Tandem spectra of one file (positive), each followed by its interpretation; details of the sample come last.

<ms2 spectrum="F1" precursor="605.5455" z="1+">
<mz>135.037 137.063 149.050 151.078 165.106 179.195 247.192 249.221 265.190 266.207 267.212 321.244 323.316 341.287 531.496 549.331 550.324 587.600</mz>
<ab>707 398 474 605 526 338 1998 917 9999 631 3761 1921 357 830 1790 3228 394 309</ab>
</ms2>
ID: The ion is C39H73O4+. A better scan would help confirm this. RT 33.3 min.

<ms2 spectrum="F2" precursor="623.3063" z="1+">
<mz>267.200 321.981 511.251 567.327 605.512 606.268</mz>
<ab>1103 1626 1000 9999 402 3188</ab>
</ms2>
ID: Best ion formula, uncertain: C38H43N2O6+. A better scan would help confirm this. RT 33.3 min.

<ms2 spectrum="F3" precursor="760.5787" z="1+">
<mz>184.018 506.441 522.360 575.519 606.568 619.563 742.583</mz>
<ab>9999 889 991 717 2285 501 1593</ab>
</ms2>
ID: Best ion formula, uncertain: C42H83NO8P+. A better scan would help confirm this. Much of the strong signal is not assigned to this ion. RT 33.5 min.

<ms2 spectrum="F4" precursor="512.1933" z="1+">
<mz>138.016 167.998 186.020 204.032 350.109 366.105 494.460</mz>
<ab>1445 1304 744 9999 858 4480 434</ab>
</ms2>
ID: Best ion formula, uncertain: C20H34NO14+. A better scan would help confirm this. (p = 0.76). RT 33.6 min.
Chance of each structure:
0.08 globo-H, CC(=O)NC1C(O)OC(CO)C(O)C1OC1OC(CO)C(O)C(O)C1OC1OC(C)C(O)C(O)C1O as [M+H-H2O]+
0.06 CC(=O)NC1=COC(CO)C(OC2OC(CO)C(O)C(O)C2OC2OC(C)C(O)C(O)C2O)C1O as [M+H]+
0.03 CC(=O)NC1=COC(CO)C(O)C1OC1OC(CO)C(O)C(O)C1OC1OC(C)C(O)C(O)C1O as [M+H]+
0.83 none of these
Annotated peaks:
138.016 = C6H4NO3+
204.032 = C3H10NO9+
350.109 = C13H20NO10+
366.105 = C13H20NO11+

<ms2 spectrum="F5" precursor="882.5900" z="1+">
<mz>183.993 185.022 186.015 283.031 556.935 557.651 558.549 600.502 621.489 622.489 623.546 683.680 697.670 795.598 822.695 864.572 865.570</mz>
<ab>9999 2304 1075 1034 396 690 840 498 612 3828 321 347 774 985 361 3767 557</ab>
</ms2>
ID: Best ion formula, uncertain: C52H85NO8P+. A better scan would help confirm this. (p = 0.70). RT 33.8 min.
Annotated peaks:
186.015 = C3H9NO6P+
697.670 = C51H85+
795.598 = C50H84O5P+ (C2HNO3 lost)
865.570 = C52H82O8P+ (NH3 lost)

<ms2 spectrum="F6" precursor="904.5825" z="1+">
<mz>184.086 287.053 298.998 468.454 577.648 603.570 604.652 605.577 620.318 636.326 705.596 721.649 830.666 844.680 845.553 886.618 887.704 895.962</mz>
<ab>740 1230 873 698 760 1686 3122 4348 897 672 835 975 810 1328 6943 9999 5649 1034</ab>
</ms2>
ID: Best ion formula, uncertain: C45H88NNaO13P+. Another ion of the same compound would help confirm this. RT 33.8 min.

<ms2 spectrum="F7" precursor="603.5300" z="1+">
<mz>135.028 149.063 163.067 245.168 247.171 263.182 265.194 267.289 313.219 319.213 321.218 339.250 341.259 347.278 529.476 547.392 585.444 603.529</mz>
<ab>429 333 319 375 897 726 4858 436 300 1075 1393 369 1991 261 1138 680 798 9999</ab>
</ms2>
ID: Best ion formula, uncertain: C39H71O4+. RT 33.8 min.

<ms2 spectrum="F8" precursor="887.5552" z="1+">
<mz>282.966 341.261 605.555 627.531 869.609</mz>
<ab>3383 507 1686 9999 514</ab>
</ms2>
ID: C45H85NaO13P+; most likely C45H85O13P as [M+Na]+. No structure assigned. Class: Glycerophospholipids. A better scan would help confirm this. (p = 0.89). RT 34.0 min.

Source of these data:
Sample origin: Homo sapiens
Instrument: LTQ Orbitrap Velos
Preparation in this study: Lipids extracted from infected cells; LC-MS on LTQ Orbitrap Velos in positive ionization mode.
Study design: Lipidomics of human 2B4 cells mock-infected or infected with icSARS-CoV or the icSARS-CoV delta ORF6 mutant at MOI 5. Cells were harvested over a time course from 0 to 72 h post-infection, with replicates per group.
Sample metadata: material: cells; time: 60 h post-infection; treatment: icSARS-CoV infection; method: lipidomics, positive ionization, LTQ Orbitrap Velos; dose: MOI 5; strain: 2B4
Data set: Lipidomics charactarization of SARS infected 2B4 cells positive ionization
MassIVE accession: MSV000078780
